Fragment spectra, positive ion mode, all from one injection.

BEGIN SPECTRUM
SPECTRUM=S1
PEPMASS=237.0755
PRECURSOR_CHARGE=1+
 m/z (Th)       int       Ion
 121.0285        19 C7H5O2+
 163.0388        58 C9H7O3+ (loss of C3H6O2)
 163.0751        31 C10H11O2+ (loss of C2H2O3)
 177.0181        73 C9H5O4+ (loss of C3H8O)
 177.1270         6
 191.0337        50 C10H7O4+ (loss of C2H6O)
 191.0698        14 C11H11O3+ (loss of CH2O2)
 201.0544         6 C12H9O3+ (loss of 2 H2O)
 219.0649       100 C12H11O4+ (loss of H2O)
 237.0751         9 C12H13O5+ (precursor)
END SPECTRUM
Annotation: Tentatively Orthosporin, CC(O)Cc1cc2cc(O)cc(O)c2c(=O)o1 (C12H12O5, [M+H]+). Likely class: Isocoumarins and derivatives. RT 558 s.
Possible structures for C12H12O5 [M+H]+ (probability): Orthosporin, CC(O)Cc1cc2cc(O)cc(O)c2c(=O)o1: 66%; other: 34%

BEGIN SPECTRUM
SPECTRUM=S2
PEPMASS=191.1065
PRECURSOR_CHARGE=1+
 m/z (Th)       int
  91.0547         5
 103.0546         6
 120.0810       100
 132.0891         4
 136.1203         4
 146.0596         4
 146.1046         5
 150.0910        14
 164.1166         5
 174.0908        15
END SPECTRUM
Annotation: Low-mass fragments fit 120.0810 C8H10N+, 103.0546 C8H7+. No confident formula. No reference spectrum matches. RT 558 s.

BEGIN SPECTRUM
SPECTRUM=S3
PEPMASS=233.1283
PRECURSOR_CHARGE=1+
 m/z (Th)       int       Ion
  81.0704        28   C6H9+
  93.0703        32   C7H9+
  95.0860        32  C7H11+
 105.0703        48   C8H9+
 107.0859        34  C8H11+
 117.0701        29   C9H9+
 119.0858        47  C9H11+
 133.1012        44 C10H13+
 193.0496       100
 217.1583        39
END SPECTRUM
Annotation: Ion formula probably C13H17N2O2+. This ion alone may not settle the call. RT 559 s.

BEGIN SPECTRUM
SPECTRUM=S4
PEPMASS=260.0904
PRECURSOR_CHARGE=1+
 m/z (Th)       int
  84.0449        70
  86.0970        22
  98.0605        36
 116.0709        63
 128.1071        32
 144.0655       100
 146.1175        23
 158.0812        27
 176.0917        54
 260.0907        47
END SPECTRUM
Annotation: Low-mass fragments fit 158.0812 C7H12NO3+, 146.1175 C7H16NO2+, 144.0655 C6H10NO3+, 116.0709 C5H10NO2+, 98.0605 C5H8NO+, 86.0970 C5H12N+, 84.0449 C4H6NO+. No confident formula. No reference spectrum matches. RT 560 s.

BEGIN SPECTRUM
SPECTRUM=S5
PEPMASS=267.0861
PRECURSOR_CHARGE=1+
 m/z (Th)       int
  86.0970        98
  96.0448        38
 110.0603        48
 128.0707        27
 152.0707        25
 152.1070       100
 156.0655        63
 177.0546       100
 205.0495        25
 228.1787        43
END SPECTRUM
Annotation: Low-mass fragments fit 156.0655 C7H10NO3+, 128.0707 C6H10NO2+, 110.0603 C6H8NO+, 96.0448 C5H6NO+, 86.0970 C5H12N+. No confident formula. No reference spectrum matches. RT 561 s.

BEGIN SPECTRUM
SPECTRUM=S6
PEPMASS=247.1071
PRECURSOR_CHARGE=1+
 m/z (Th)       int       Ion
  71.0862        29  C5H11+
  99.0808        36 C6H11O+
 105.0702        28   C8H9+
 119.0857        27  C9H11+
 132.0445        51 C8H6NO+
 133.1012        33 C10H13+
 148.0756        32 C9H10NO+ (loss of C4H5NO2)
 177.0885        95
 207.0651       100
 232.0840        37 C12H12N2O3+•
END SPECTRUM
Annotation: Likely formula C13H14N2O3 ([M+H]+, ion C13H15N2O3+). A better scan would help confirm this. RT 563 s.

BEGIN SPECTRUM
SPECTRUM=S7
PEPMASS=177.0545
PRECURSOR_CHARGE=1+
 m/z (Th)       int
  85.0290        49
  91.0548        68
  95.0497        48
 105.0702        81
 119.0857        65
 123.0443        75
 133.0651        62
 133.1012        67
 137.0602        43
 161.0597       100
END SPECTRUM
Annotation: Precursor loses CO2 to 133.0651, C3H2O3 to 91.0548. Ranked ion formulas (unconfirmed): C10H9O3+ (76% of fragment height). Assuming C10H9O3+: fragments: 133.0651 C9H9O+, 123.0443 C7H7O2+, 105.0702 C8H9+, 95.0497 C6H7O+, 91.0548 C7H7+, 85.0290 C4H5O2+. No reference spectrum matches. RT 563 s.

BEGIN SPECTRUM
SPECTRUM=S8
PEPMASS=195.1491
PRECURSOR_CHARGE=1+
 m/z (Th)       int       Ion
  70.0658        67  C4H8N+
  72.0815       100 C4H10N+
  81.0705        48   C6H9+
  95.0860        53  C7H11+
  98.0605        42 C5H8NO+ (loss of C6H11N)
 109.1016        40 C8H13+ (loss of C3H6N2O)
 111.0445        38
 133.1013        44 C10H13+ (loss of CH6N2O)
 137.0963        33 C9H13O+ (loss of C2H6N2)
 169.1339        47 C9H17N2O+ (loss of C2H2)
END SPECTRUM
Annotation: Ion formula probably C11H19N2O+. May be an in-source fragment. RT 565 s.

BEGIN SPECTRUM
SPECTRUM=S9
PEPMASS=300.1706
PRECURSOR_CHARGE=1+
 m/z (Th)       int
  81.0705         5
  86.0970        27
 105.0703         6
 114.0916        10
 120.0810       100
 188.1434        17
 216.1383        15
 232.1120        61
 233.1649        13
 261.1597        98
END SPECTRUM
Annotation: Ranked ion formulas (unconfirmed): C17H22N3O2+ (95% of fragment height). Top candidate: [M+H]+ of C17H21N3O2. Assuming C17H22N3O2+: fragments: 261.1597 C15H21N2O2+, 233.1649 C14H21N2O+, 216.1383 C14H18NO+, 188.1434 C13H18N+, 120.0810 C8H10N+, 114.0916 C6H12NO+, 105.0703 C8H9+, 86.0970 C5H12N+, 81.0705 C6H9+. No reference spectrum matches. RT 565 s.

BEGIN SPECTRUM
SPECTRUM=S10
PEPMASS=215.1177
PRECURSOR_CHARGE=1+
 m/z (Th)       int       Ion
  95.0860        64  C7H11+
 105.0702        88   C8H9+
 107.0859        65  C8H11+
 119.0858        84 C9H11+ (loss of C4H4N2O)
 133.1013        69 C10H13+ (loss of C3H2N2O)
 143.0855        64 C11H11+ (loss of C2H4N2O)
 157.0418        70
 157.1011        87 C12H13+ (loss of CH2N2O)
 159.1169        69 C12H15+ (loss of CN2O)
 199.1481       100
END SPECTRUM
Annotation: Ion formula probably C13H15N2O+. This spectrum alone may not be enough to confirm it. RT 566 s.

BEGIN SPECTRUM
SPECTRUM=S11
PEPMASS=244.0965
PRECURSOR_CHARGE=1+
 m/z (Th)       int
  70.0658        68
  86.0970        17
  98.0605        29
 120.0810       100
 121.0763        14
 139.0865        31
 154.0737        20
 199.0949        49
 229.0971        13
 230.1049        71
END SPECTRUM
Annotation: Low-mass fragments fit 139.0865 C7H11N2O+, 121.0763 C7H9N2+, 120.0810 C8H10N+, 98.0605 C5H8NO+, 86.0970 C5H12N+. No confident formula. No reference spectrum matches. RT 567 s.

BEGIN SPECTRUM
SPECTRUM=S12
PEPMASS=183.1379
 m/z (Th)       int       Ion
  81.0705       100   C6H9+
  85.0653        32 C5H9O+ (loss of C6H10O)
  95.0860        46 C7H11+ (loss of C4H8O2)
  99.0445        36 C5H7O2+ (loss of C6H12)
 114.0916        31
 115.0950        36
 123.1170        81 C9H15+ (loss of C2H4O2)
 124.1203        61
 148.1201        35
 166.1307        33
END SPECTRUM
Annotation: Likely formula C11H18O2 ([M+H]+, ion C11H19O2+). RT 568 s.

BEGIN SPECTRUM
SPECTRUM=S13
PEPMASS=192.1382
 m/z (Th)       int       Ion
 105.0702        12 C8H9+ (loss of C4H9NO)
 107.0859        28 C8H11+ (loss of C4H7NO)
 109.1015       100 C8H13+ (loss of C4H5NO)
 119.0857        11 C9H11+ (loss of C3H7NO)
 128.0307        14
 132.0445        10
 146.0600        44
 147.1167        16 C11H15+ (loss of CH3NO)
 164.1433        26 C11H18N+ (loss of CO)
 174.0376        16
END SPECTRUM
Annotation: Likely formula C12H17NO ([M+H]+, ion C12H18NO+). RT 570 s.

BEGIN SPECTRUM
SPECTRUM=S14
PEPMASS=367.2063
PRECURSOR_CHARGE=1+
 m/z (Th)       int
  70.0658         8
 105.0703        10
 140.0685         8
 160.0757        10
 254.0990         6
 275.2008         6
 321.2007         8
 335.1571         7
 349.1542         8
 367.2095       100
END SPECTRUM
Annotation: Precursor loses CH2O2 to 321.2007. Low-mass fragments fit 105.0703 C8H9+. No confident formula. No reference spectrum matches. RT 571 s.

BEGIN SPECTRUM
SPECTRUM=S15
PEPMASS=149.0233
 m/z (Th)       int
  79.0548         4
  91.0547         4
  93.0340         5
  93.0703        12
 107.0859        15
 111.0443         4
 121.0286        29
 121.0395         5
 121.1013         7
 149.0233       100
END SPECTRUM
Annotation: The ion is C8H5O3+. RT 573 s.

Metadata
Instrument: Q Exactive
Study design: Streptomyces scabiei 87.22 was grown on three media (modified MYM, YMS and OBA) and extracted with ethyl acetate. Medium-only controls were run alongside cultures to separate strain metabolites from medium background.
Medium: modified YMS agar
Run type: medium control
Extract: ethyl acetate
Study: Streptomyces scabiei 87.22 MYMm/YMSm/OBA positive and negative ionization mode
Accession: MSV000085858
